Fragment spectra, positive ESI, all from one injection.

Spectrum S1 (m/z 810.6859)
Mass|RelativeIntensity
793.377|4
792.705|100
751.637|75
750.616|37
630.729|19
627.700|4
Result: Tentative composition C48H92NO8+. This scan alone may not settle the call. Some main peaks are unassigned, so the spectrum may be mixed. tR 1417 s.

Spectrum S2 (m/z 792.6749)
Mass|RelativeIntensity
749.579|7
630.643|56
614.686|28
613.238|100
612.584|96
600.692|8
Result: Ion formula C48H90NO7+; adduct and structure open. This scan alone may not settle the call. tR 1417 s.

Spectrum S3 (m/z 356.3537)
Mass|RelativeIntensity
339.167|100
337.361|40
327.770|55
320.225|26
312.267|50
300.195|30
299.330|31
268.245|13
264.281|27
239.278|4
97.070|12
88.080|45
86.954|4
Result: Ion formula C22H46NO2+; adduct and structure open. Some main peaks are unassigned, so the spectrum may be mixed. tR 1418 s.

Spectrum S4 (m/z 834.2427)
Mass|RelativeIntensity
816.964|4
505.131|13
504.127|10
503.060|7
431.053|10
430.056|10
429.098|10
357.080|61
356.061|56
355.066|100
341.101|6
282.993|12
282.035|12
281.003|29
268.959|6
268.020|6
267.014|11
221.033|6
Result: Likely siloxane background ion. This scan alone may not settle the call. tR 1424 s.

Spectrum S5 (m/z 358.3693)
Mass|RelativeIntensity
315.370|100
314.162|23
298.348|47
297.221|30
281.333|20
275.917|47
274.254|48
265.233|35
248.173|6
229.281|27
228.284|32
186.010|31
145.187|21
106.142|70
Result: Ion formula C22H48NO2+; adduct and structure open. Some main peaks are unassigned, so the spectrum may be mixed. tR 1432 s.

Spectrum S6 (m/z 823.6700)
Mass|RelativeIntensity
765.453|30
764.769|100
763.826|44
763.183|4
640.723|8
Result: Ion formula C46H93N2NaO6P+; adduct and structure open. This scan alone may not settle the call. Some main peaks are unassigned, so the spectrum may be mixed. tR 1438 s.

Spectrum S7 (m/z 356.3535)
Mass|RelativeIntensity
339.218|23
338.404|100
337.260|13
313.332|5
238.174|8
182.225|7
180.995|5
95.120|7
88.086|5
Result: Ion formula C22H46NO2+; adduct and structure open. Some main peaks are unassigned, so the spectrum may be mixed. tR 1438 s.

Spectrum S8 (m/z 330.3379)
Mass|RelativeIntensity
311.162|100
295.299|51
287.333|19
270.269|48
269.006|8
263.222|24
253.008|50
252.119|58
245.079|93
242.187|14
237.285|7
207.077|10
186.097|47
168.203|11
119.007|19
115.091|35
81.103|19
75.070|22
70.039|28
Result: Tentative composition C20H44NO2+. Some main peaks are unassigned, so the spectrum may be mixed. tR 1439 s.

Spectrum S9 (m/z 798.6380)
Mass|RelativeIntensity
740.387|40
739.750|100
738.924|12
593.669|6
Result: Tentative composition C44H90NNaO7P+. This scan alone may not settle the call. Some main peaks are unassigned, so the spectrum may be mixed. tR 1443 s.

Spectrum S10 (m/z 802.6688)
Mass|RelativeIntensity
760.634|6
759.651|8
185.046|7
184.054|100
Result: Likely formula C46H92NO7P ([M+H]+, ion C46H93NO7P+). Class: Glycerophospholipids. This scan alone may not settle the call. tR 1444 s.

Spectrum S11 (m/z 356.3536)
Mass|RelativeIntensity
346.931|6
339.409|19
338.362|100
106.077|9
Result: Ion formula C22H46NO2+; adduct and structure open. Some main peaks are unassigned, so the spectrum may be mixed. tR 1446 s.

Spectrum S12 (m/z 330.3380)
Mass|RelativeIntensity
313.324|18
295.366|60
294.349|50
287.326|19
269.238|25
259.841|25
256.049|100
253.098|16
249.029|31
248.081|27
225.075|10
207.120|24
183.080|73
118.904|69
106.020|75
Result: Ion formula C20H44NO2+; adduct and structure open. Some main peaks are unassigned, so the spectrum may be mixed. tR 1447 s.

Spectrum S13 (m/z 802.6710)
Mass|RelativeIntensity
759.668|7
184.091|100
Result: Tentative composition C46H93NO7P+. This scan alone may not settle the call. tR 1451 s.

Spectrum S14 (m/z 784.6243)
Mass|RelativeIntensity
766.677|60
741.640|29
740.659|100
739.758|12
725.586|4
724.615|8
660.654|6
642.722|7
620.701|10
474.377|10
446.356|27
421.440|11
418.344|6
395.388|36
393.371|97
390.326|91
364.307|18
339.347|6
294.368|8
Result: Tentative composition C45H87NO7P+. This scan alone may not settle the call. tR 1453 s.

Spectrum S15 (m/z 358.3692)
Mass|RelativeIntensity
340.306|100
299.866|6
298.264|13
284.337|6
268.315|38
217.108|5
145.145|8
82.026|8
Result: Ion formula C22H48NO2+; adduct and structure open. Some main peaks are unassigned, so the spectrum may be mixed. tR 1454 s.

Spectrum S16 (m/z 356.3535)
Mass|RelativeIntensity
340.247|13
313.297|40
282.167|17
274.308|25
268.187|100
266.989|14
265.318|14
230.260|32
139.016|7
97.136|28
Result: Ion formula C22H46NO2+; adduct and structure open. Some main peaks are unassigned, so the spectrum may be mixed. tR 1457 s.

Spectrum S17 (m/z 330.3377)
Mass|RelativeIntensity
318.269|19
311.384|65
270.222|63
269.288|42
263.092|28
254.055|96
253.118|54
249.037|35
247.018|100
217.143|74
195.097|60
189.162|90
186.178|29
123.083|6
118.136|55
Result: Tentative composition C20H44NO2+. Some main peaks are unassigned, so the spectrum may be mixed. tR 1458 s.

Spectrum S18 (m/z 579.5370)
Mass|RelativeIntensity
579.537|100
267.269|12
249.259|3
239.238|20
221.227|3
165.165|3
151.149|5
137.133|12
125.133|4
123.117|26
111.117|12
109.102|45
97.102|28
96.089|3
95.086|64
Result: Tentative composition C37H71O4+. tR 1460 s.
Peak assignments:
  95.086: C7H11+
  97.102: C7H13+
  109.102: C8H13+
  111.117: C8H15+
  123.117: C9H15+
  125.133: C9H17+
  137.133: C10H17+
  151.149: C11H19+
  165.165: C12H21+
  221.227: C16H29+
  239.238: C16H31O+
  249.259: C18H33+
  267.269: C18H35O+
  579.537: C37H71O4+ precursor

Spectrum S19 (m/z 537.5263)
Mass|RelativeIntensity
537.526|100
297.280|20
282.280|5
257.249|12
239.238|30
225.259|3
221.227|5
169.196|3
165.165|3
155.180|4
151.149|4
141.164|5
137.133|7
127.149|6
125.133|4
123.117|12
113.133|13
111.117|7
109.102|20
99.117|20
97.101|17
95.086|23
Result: Tentative formulas, best first: C35H69O3+ (94% of fragment height). The first would be C35H68O3 as [M+H]+. Under C35H69O3+: fragment formulas: 297.280 C19H37O2+, 257.249 C16H33O2+, 239.238 C16H31O+, 225.259 C16H33+, 221.227 C16H29+, 169.196 C12H25+, 165.165 C12H21+, 155.180 C11H23+, 151.149 C11H19+, 141.164 C10H21+, 137.133 C10H17+, 127.149 C9H19+, 125.133 C9H17+, 123.117 C9H15+, 113.133 C8H17+, 111.117 C8H15+, 109.102 C8H13+, 99.117 C7H15+, 97.101 C7H13+, 95.086 C7H11+. tR 1461 s.

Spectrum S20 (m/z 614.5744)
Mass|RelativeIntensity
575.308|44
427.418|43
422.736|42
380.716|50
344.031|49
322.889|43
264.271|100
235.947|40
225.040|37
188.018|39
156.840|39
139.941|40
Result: Tentative composition C37H76NO5+. tR 1462 s.

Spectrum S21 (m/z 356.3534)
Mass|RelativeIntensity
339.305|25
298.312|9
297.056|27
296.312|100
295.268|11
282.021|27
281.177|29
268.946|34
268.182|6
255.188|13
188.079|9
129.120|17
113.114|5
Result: Tentative composition C22H46NO2+. Some main peaks are unassigned, so the spectrum may be mixed. tR 1467 s.

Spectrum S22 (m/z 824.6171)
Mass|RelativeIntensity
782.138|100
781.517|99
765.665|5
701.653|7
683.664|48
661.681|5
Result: Ion formula C45H88NNaO8P+; adduct and structure open. This scan alone may not settle the call. Some main peaks are unassigned, so the spectrum may be mixed. tR 1471 s.

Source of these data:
Organism or sample type: Homo sapiens
Acquired on: LTQ Orbitrap Velos
Study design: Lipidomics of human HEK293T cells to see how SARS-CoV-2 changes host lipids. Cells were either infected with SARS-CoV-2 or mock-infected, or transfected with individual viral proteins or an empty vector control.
This injection: strain: HEK293T; treatment: viral protein orf9c plasmid; material: cells; time: 48 h
Dataset: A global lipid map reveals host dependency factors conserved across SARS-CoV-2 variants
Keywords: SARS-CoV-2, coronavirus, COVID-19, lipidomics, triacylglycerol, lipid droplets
